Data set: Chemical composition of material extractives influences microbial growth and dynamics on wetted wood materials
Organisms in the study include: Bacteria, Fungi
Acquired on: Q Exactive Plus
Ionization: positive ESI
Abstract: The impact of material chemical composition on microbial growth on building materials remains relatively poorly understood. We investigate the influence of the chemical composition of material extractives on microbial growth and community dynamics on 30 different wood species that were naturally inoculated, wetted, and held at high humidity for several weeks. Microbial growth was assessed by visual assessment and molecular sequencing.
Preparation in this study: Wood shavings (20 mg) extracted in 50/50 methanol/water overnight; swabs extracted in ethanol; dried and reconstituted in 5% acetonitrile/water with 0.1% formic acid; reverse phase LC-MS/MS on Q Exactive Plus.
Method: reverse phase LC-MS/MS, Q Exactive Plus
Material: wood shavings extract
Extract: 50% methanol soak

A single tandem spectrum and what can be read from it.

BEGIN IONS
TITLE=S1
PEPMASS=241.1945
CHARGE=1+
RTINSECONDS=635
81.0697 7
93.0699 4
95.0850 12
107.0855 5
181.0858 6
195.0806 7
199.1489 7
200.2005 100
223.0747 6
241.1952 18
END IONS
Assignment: Ion formula probably C18H25+. This spectrum alone may not be enough to confirm it. Some main peaks are unassigned, so the spectrum may be mixed.
